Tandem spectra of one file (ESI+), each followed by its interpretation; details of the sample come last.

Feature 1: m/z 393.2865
378.2654|36  377.2631|263  376.2599|999[C21H34N3O3+ (NH3 lost)]  303.1890|21  302.1863|124  293.1861|84[C16H25N2O3+]  292.2015|99  275.1752|32  209.1292|52[C11H17N2O2+]
-> [M+NH4]+ of C21H33N3O3; best candidate, uncertain: CC(C)(C)C(=O)Nc1cc(NC(=O)C(C)(C)C)cc(NC(=O)C(C)(C)C)c1. Likely class: Benzene and substituted derivatives. (p = 0.67). It comes off at 272 s.
Chance of each structure for C21H33N3O3 [M+NH4]+: CC(C)(C)C(=O)Nc1cc(NC(=O)C(C)(C)C)cc(NC(=O)C(C)(C)C)c1, p=0.67 | N-[3,5-bis(2-methylbutanoylamino)phenyl]-2-methylbutanamide, CCC(C)C(=O)Nc1cc(NC(=O)C(C)CC)cc(NC(=O)C(C)CC)c1, p=0.05 | something else, p=0.28

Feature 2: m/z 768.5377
398.2407|501[C18H32N5O5+]  395.2708|42[C25H35N2O2+]  394.2716|134  393.2874|54[C21H37N4O3+]  378.2632|30  377.2609|213  376.2604|999[C21H34N3O3+]
-> [2M+NH4]+ of C21H33N3O3; best candidate, uncertain: CC(C)(C)C(=O)Nc1cc(NC(=O)C(C)(C)C)cc(NC(=O)C(C)(C)C)c1. This ion alone may not settle the call. (p = 0.58). It comes off at 273 s.

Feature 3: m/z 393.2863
378.2659|25  377.2634|255  376.2601|999[C21H34N3O3+ (NH3 lost)]  358.2488|23  303.1881|32  302.1866|114  293.1865|66[C16H25N2O3+]  292.2013|96  275.1747|22  209.1283|45[C11H17N2O2+]
-> [M+NH4]+ of C21H33N3O3; best candidate, uncertain: CC(C)(C)C(=O)Nc1cc(NC(=O)C(C)(C)C)cc(NC(=O)C(C)(C)C)c1. Likely class: Benzene and substituted derivatives. (p = 0.67). It comes off at 274 s.
Chance of each structure for C21H33N3O3 [M+NH4]+: CC(C)(C)C(=O)Nc1cc(NC(=O)C(C)(C)C)cc(NC(=O)C(C)(C)C)c1, p=0.67 | N-[3,5-bis(2-methylbutanoylamino)phenyl]-2-methylbutanamide, CCC(C)C(=O)Nc1cc(NC(=O)C(C)CC)cc(NC(=O)C(C)CC)c1, p=0.05 | something else, p=0.28

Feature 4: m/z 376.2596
376.2602|999[precursor]  303.1896|90  302.1870|352[C17H24N3O2+ (C4H10O lost)]  294.1900|42  293.1892|157[C19H23N3+•]  292.2015|321  275.1751|109[C16H23N2O2+ from *c1cc(NC(=O)C(C)(C)C)cc(NC(=O)C(C)(C)C)c1]  218.1287|104[C12H16N3O+]  209.1296|158[C11H17N2O2+]  208.1458|45[C11H18N3O+]
-> Likely CC(C)(C)C(=O)Nc1cc(NC(=O)C(C)(C)C)cc(NC(=O)C(C)(C)C)c1 (C21H33N3O3, [M+H]+). Likely class: Benzene and substituted derivatives. (p = 0.71). It comes off at 275 s.
Chance of each structure for C21H33N3O3 [M+H]+: CC(C)(C)C(=O)Nc1cc(NC(=O)C(C)(C)C)cc(NC(=O)C(C)(C)C)c1, p=0.71 | something else, p=0.29

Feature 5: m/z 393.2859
378.2707|26  377.2633|226  376.2603|999[C21H34N3O3+ (NH3 lost)]  303.1913|37  302.1856|136  293.1866|76[C16H25N2O3+]  292.2025|88[C16H26N3O2+]  275.1748|22  209.1293|60[C11H17N2O2+]
-> [M+NH4]+ of C21H33N3O3; best candidate, uncertain: CC(C)(C)C(=O)Nc1cc(NC(=O)C(C)(C)C)cc(NC(=O)C(C)(C)C)c1. Likely class: Benzene and substituted derivatives. (p = 0.67). It comes off at 276 s.
Chance of each structure for C21H33N3O3 [M+NH4]+: CC(C)(C)C(=O)Nc1cc(NC(=O)C(C)(C)C)cc(NC(=O)C(C)(C)C)c1, p=0.67 | N-[3,5-bis(2-methylbutanoylamino)phenyl]-2-methylbutanamide, CCC(C)C(=O)Nc1cc(NC(=O)C(C)CC)cc(NC(=O)C(C)CC)c1, p=0.05 | something else, p=0.28

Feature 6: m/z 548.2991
473.2675|199[C23H41N2O6S+ (C2H5NO2 lost)]  471.2544|158[C23H39N2O6S+ (C2H7NO2 lost)]  419.2562|89[C23H35N2O5+]  316.2292|232[C20H30NO2+]  190.0352|99  189.0330|999[C6H9N2O3S+]  143.0291|158  130.0327|231[C5H8NOS+]  128.0172|209[C5H6NOS+]  105.0022|108
-> Ion C25H46N3O8S+, likely [M+H]+ of C25H45N3O8S; structure open. Likely class: Carboxylic acids and derivatives. A better scan would help confirm this. (p = 0.89). It comes off at 282 s.
Chance of each structure for C25H45N3O8S [M+H]+: CCCCCCCCCCCCOC(=O)CCSCC(NC(=O)CCC(N)C(=O)O)C(=O)NCC(=O)O (in silico), p=0.16 | something else, p=0.84

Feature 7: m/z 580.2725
505.2393|546  452.2342|164  451.2306|658[C20H39N2O5S2+]  348.2035|597  231.0436|247[C8H11N2O4S+]  189.9995|339  177.0332|999  162.0048|229[C5H8NOS2+]  130.0501|213[C5H8NO3+]  74.0075|206
-> Ion C25H46N3O8S2+, likely [M+H]+ of C25H45N3O8S2; structure open. (p = 0.90). It comes off at 287 s.

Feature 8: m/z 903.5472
602.2540|120  453.2799|265  452.2794|999  435.2832|47  434.2708|195[C28H36NO3+]  391.2217|92[C14H36N2O8P+]  312.2628|230  311.2590|977[C19H35O3+]  280.2629|58  216.0624|65
-> Tentative composition C42H85N2O14P2+. Likely class: Glycerophospholipids. (p = 0.82). It comes off at 287 s.

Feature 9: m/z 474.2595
474.2630|114[precursor]  432.2219|295  431.2180|999[C19H37NaO7P+ (C2H5N lost)]  413.2042|92  351.2488|55  312.2628|150  311.2575|396[C17H36NaO3+]  195.0020|74  176.9938|72[C3H7NaO5P+]  120.9642|76
-> A weak lead: LPE 16:1, C21H42NO7P, [M+Na]+. This ion alone may not settle the call. (p = 0.53). It comes off at 287 s.

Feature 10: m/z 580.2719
505.2400|372[C23H41N2O6S2+ (C2H5NO2 lost)]  452.2336|158  451.2312|574[C20H39N2O5S2+]  348.2012|393[C20H30NO2S+]  231.0441|235  189.9999|341[C6H8NO2S2+]  177.0331|999  162.0049|280[C5H8NOS2+]  130.0501|217[C5H8NO3+]  74.0076|340
-> Ion C25H46N3O8S2+, likely [M+H]+ of C25H45N3O8S2; structure open. Likely class: Carboxylic acids and derivatives. (p = 0.90). It comes off at 290 s.

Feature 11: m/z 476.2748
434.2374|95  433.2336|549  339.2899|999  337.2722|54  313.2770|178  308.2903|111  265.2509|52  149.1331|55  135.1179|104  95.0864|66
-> Composition C21H44NNaO7P+; not identified further. A better scan would help confirm this. It comes off at 305 s.

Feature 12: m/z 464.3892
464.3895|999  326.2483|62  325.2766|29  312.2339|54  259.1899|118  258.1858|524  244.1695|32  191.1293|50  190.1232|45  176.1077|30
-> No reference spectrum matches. Tentative formulas, best first: C32H50NO+ 0.80. If right, neutral C32H49NO, [M+H]+. Assuming C32H50NO+: peaks explained: 326.2483 C22H32NO+, 312.2339 C21H30NO+, 258.1858 C17H24NO+, 244.1695 C16H22NO+, 190.1232 C12H16NO+, 176.1077 C11H14NO+. It comes off at 328 s.

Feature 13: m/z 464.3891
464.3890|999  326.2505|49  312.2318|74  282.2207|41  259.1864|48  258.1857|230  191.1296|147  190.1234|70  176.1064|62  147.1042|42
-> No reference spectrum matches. No confident formula. It comes off at 330 s.

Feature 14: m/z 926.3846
926.3914|44[precursor]  501.3599|48  500.3610|281  499.3564|999  397.2927|111  349.0698|45  348.0693|324  261.1245|77  159.0586|62[C6H11N2OS+]  136.0627|142[C5H6N5+]
-> Likely CCCCCCCCCCCCCCCC(=O)SCCNC(=O)CCNC(=O)C(O)C(C)(C)COP(=O)(O)OP(=O)(O)OCC1OC(n2cnc3c(N)ncnc32)C(O)C1O or a close isomer (C37H65N7O14P2S, [M+H]+). Likely class: Fatty Acyls. (p = 0.78). It comes off at 343 s.
Chance of each structure for C37H65N7O14P2S [M+H]+: CCCCCCCCCCCCCCCC(=O)SCCNC(=O)CCNC(=O)C(O)C(C)(C)COP(=O)(O)OP(=O)(O)OCC1OC(n2cnc3c(N)ncnc32)C(O)C1O, p=0.78 | something else, p=0.22

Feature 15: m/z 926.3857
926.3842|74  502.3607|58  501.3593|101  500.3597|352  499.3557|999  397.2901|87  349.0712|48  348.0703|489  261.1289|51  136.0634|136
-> Likely CCCCCCCCCCCCCCCC(=O)SCCNC(=O)CCNC(=O)C(O)C(C)(C)COP(=O)(O)OP(=O)(O)OCC1OC(n2cnc3c(N)ncnc32)C(O)C1O or a close isomer (C37H65N7O14P2S, [M+H]+). Likely class: Fatty Acyls. (p = 0.78). It comes off at 344 s.
Chance of each structure for C37H65N7O14P2S [M+H]+: CCCCCCCCCCCCCCCC(=O)SCCNC(=O)CCNC(=O)C(O)C(C)(C)COP(=O)(O)OP(=O)(O)OCC1OC(n2cnc3c(N)ncnc32)C(O)C1O, p=0.78 | something else, p=0.22

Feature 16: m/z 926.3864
926.3757|49  501.3555|81  500.3579|290  499.3565|999  398.2958|43  397.2888|125  349.0757|52  348.0700|322  261.1276|67  136.0620|141[C5H6N5+]
-> Likely CCCCCCCCCCCCCCCC(=O)SCCNC(=O)CCNC(=O)C(O)C(C)(C)COP(=O)(O)OP(=O)(O)OCC1OC(n2cnc3c(N)ncnc32)C(O)C1O or a close isomer (C37H65N7O14P2S, [M+H]+). (p = 0.78). It comes off at 346 s.
Chance of each structure for C37H65N7O14P2S [M+H]+: CCCCCCCCCCCCCCCC(=O)SCCNC(=O)CCNC(=O)C(O)C(C)(C)COP(=O)(O)OP(=O)(O)OCC1OC(n2cnc3c(N)ncnc32)C(O)C1O, p=0.78 | something else, p=0.22

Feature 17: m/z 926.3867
926.3859|54[precursor]  923.0213|42  725.5591|46  502.3543|41  501.3609|68  500.3598|236  499.3566|999  397.2864|134  348.0699|299  136.0625|75[C5H6N5+]
-> Likely CCCCCCCCCCCCCCCC(=O)SCCNC(=O)CCNC(=O)C(O)C(C)(C)COP(=O)(O)OP(=O)(O)OCC1OC(n2cnc3c(N)ncnc32)C(O)C1O or a close isomer (C37H65N7O14P2S, [M+H]+). (p = 0.78). It comes off at 347 s.
Chance of each structure for C37H65N7O14P2S [M+H]+: CCCCCCCCCCCCCCCC(=O)SCCNC(=O)CCNC(=O)C(O)C(C)(C)COP(=O)(O)OP(=O)(O)OCC1OC(n2cnc3c(N)ncnc32)C(O)C1O, p=0.78 | something else, p=0.22

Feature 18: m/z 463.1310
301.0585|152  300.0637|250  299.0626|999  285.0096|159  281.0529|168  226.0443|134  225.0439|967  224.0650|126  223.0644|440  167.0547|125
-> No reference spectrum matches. No confident formula. It comes off at 355 s.

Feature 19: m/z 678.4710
538.4565|55  537.4520|160[C33H61O5+]  381.3002|91[C23H41O4+]  355.2758|40  354.2718|244  353.2691|999[C21H37O4+]  327.2511|36  311.2610|57  237.2227|102[C16H29O+]  135.1172|62[C10H15+]
-> Tentative composition C35H69NO9P+. A better scan would help confirm this. (p = 0.78). It comes off at 398 s.

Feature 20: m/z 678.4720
538.4606|65  537.4598|181  535.5057|62  381.3015|72[C23H41O4+]  367.2840|66[C22H39O4+]  355.2869|75[C21H39O4+]  354.2734|241  353.2691|999[C21H37O4+]  237.2208|62  109.1017|70[C8H13+]
-> Tentative composition C35H69NO9P+. A better scan would help confirm this. (p = 0.78). It comes off at 400 s.

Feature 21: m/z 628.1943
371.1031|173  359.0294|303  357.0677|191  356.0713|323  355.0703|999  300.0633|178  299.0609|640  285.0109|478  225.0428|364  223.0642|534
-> Likely siloxane background ion. (p = 0.95). It comes off at 401 s.

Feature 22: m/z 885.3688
885.3691|999[precursor]  808.3249|191  807.3219|353[C47H53O8P2+ (C6H6 lost)]  768.2936|252  767.2902|512[C44H49O8P2+]  690.2471|127  689.2429|280[C38H43O8P2+]  650.2134|90  649.2107|235[C35H39O8P2+]  119.0858|604[C9H11+]
-> [M+H]+ of C53H58O8P2; best candidate, uncertain: CC(C)(c1ccccc1)c1ccc(OP2(=O)OCC3(CO2)COP(=O)(Oc2ccc(C(C)(C)c4ccccc4)cc2C(C)(C)c2ccccc2)OC3)c(C(C)(C)c2ccccc2)c1. (p = 0.55). It comes off at 402 s.
Chance of each structure for C53H58O8P2 [M+H]+: CC(C)(c1ccccc1)c1ccc(OP2(=O)OCC3(CO2)COP(=O)(Oc2ccc(C(C)(C)c4ccccc4)cc2C(C)(C)c2ccccc2)OC3)c(C(C)(C)c2ccccc2)c1, p=0.55 | something else, p=0.45

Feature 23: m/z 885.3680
885.3682|999[precursor]  808.3240|241  807.3229|444[C47H53O8P2+ (C6H6 lost)]  768.2943|304[C51H46O3P2+•]  767.2902|505[C44H49O8P2+]  690.2436|147  689.2428|340[C38H43O8P2+]  649.2111|339[C35H39O8P2+]  377.0548|116[C14H19O8P2+]  119.0857|864[C9H11+]
-> [M+H]+ of C53H58O8P2; best candidate, uncertain: CC(C)(c1ccccc1)c1ccc(OP2(=O)OCC3(CO2)COP(=O)(Oc2ccc(C(C)(C)c4ccccc4)cc2C(C)(C)c2ccccc2)OC3)c(C(C)(C)c2ccccc2)c1. (p = 0.55). It comes off at 405 s.
Chance of each structure for C53H58O8P2 [M+H]+: CC(C)(c1ccccc1)c1ccc(OP2(=O)OCC3(CO2)COP(=O)(Oc2ccc(C(C)(C)c4ccccc4)cc2C(C)(C)c2ccccc2)OC3)c(C(C)(C)c2ccccc2)c1, p=0.55 | something else, p=0.45

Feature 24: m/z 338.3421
338.3437|243[precursor]  257.2659|105  256.2635|999[C16H34NO+ (C6H10 lost)]  149.1317|79  139.1138|81  134.0968|196  121.1026|81  111.1159|73  97.1027|147  81.0714|85
-> Ion C22H44NO+, likely [M+H]+ of C22H43NO; structure open. (p = 0.78). It comes off at 406 s.

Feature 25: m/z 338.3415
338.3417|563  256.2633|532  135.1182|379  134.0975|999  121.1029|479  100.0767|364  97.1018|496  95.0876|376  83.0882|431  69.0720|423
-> Composition C22H44NO+; not identified further. A better scan would help confirm this. It comes off at 407 s.

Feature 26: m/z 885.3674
885.3681|999[precursor]  808.3267|220  807.3216|377[C47H53O8P2+ (C6H6 lost)]  768.2878|218  767.2914|704  690.2476|128[C45H40O3P2+•]  689.2398|294  649.2123|220[C35H39O8P2+]  455.0988|102  119.0860|545[C9H11+]
-> [M+H]+ of C53H58O8P2; best candidate, uncertain: CC(C)(c1ccccc1)c1ccc(OP2(=O)OCC3(CO2)COP(=O)(Oc2ccc(C(C)(C)c4ccccc4)cc2C(C)(C)c2ccccc2)OC3)c(C(C)(C)c2ccccc2)c1. (p = 0.55). It comes off at 408 s.
Chance of each structure for C53H58O8P2 [M+H]+: CC(C)(c1ccccc1)c1ccc(OP2(=O)OCC3(CO2)COP(=O)(Oc2ccc(C(C)(C)c4ccccc4)cc2C(C)(C)c2ccccc2)OC3)c(C(C)(C)c2ccccc2)c1, p=0.55 | something else, p=0.45

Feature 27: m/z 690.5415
552.5029|130  551.5049|625[C35H67O4+]  550.5256|403  549.5221|999  353.2698|254[C21H37O4+]  268.2628|162  184.0740|257[C5H15NO4P+]  111.1176|135[C8H15+]  97.1019|206[C7H13+]  83.0867|214[C6H11+]
-> Composition C38H77NO7P+; not identified further. Likely class: Glycerophospholipids. (p = 0.93). It comes off at 411 s.

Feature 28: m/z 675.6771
537.4882|140  353.2699|196  339.3483|200  338.3429|999[C22H44NO+]  322.3178|84  321.3153|306[C22H41O+]  303.3047|169[C22H39+]  240.2289|80  142.1235|84[C8H16NO+]  97.1014|80[C7H13+]
-> Tentative composition C44H87N2O2+. (p = 0.55). It comes off at 416 s.

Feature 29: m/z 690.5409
552.5073|138  551.5067|397[C35H67O4+]  550.5257|407  549.5219|999  368.2854|135  367.2851|759[C22H39O4+]  268.2638|122[C17H34NO+]  184.0738|142[C5H15NO4P+]  111.1169|123[C8H15+]  97.1023|195[C7H13+]
-> Composition C38H77NO7P+; not identified further. Likely class: Glycerophospholipids. (p = 0.93). It comes off at 417 s.

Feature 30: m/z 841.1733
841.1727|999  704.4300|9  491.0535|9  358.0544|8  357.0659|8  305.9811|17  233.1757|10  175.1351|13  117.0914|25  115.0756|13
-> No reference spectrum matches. No confident formula. Low-mass fragments fit 117.0914 C6H13O2+, 115.0756 C6H11O2+. It comes off at 420 s.

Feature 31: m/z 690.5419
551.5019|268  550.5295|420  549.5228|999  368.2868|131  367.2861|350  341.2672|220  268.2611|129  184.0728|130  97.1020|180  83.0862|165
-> Composition C38H77NO7P+; not identified further. It comes off at 420 s.

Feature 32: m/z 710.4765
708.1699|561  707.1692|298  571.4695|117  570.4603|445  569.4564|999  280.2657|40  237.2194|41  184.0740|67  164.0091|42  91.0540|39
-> Composition C39H69NO8P+; not identified further. It comes off at 421 s.

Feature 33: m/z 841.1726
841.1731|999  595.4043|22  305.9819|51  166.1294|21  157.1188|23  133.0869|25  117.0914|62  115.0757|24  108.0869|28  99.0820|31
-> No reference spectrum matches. No confident formula. Low-mass fragments fit 133.0869 C6H13O3+, 117.0914 C6H13O2+, 115.0757 C6H11O2+. It comes off at 422 s.

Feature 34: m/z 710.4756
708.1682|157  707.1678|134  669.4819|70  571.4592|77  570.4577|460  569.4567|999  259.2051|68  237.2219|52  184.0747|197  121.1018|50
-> Composition C39H69NO8P+; not identified further. It comes off at 423 s.

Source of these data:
Source: Escherichia coli
Instrument: impact HD
Preparation in this study: Dried culture extracted with methanol-water (4:1); UltiMate 3000 UPLC, Kinetex C18 1.7 um 50x2.1 mm column, Bruker maXis Impact Q-TOF, ESI positive mode.
Strain: BL21
Genotype: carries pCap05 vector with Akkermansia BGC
Extract: methanol-water (4:1)
Project: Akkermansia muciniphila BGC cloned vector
Tags: Gut microbiome, Akkermansia muciniphila
